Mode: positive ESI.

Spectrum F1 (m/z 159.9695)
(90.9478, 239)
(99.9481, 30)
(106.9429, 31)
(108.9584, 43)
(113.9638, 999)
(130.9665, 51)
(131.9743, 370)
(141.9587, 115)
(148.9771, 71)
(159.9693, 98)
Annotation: Reads as inorganic or metal-containing ion. Confidence 0.80. RT 1.0 min.

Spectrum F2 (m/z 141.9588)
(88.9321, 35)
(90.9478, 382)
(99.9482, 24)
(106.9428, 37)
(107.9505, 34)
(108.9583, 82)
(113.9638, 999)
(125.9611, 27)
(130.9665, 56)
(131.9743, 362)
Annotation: Reads as inorganic or metal-containing ion. Confidence 0.80. RT 1.0 min.

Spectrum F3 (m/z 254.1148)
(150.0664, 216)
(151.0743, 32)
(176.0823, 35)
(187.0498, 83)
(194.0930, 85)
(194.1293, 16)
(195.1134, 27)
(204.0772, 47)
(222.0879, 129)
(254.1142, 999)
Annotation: Best ion formula, uncertain: C11H16N3O4+. Confidence 0.68. RT 1.1 min.
Fragment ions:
  254.1142 = precursor
  222.0879 = C10H12N3O3+ loss of CH4O
  204.0772 = C10H10N3O2+ loss of CH6O2
  195.1134 = C10H15N2O2+ loss of CHNO2
  194.0930 = C9H12N3O2+ loss of C2H4O2
  187.0498 = C10H7N2O2+ loss of CH9NO2
  176.0823 = C9H10N3O+ loss of C2H6O3
  151.0743 = C7H9N3O+•
  150.0664 = C7H8N3O+

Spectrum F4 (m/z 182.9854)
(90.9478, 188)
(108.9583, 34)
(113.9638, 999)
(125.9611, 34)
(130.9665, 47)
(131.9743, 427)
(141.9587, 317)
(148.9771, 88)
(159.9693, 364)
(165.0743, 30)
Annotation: Reads as inorganic or metal-containing ion. Confidence 0.80. RT 1.3 min.

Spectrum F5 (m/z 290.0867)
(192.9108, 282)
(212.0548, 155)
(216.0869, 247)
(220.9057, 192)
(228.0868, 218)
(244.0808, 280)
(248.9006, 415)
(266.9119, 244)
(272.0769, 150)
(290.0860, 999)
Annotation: Best ion formula, uncertain: C11H16NO8+. This scan alone may not settle the call. Confidence 0.75. RT 1.3 min.
Fragment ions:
  290.0860 = precursor
  272.0769 = C11H14NO7+ loss of H2O
  244.0808 = C10H14NO6+ loss of CH2O2
  228.0868 = C10H14NO5+ loss of CH2O3
  216.0869 = C9H14NO5+ loss of C2H2O3
  212.0548 = C9H10NO5+ loss of C2H6O3

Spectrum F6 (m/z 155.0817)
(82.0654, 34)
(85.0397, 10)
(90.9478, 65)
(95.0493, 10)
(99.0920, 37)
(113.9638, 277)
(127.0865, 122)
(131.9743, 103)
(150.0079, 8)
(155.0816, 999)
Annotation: C7H11N2O2+; most likely C7H10N2O2 as [M+H]+. No structure assigned. RT 1.3 min.

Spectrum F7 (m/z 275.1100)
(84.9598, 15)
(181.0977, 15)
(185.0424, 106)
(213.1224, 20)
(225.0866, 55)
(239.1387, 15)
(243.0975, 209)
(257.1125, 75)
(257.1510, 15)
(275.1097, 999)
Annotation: Best ion formula, uncertain: C10H20NaO7+. This scan alone may not settle the call. RT 1.3 min.

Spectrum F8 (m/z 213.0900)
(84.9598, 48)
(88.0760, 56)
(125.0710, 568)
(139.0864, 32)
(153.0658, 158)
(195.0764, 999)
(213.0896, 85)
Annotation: Best ion formula, uncertain: C9H13N2O4+. Confidence 0.82. RT 1.5 min.
Fragment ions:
  213.0896 = precursor
  195.0764 = C9H11N2O3+ loss of H2O
  153.0658 = C7H9N2O2+ loss of C2H4O2
  125.0710 = C6H9N2O+ loss of C3H4O3
  88.0760 = C4H10NO+

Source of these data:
Sample origin: Serratia plymuthica
Instrument: Q-Exactive
Preparation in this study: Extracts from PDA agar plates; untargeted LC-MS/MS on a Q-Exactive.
Treatment: monoculture
Medium: PDA agar
Data set: Fusarium - Serratia Interaction
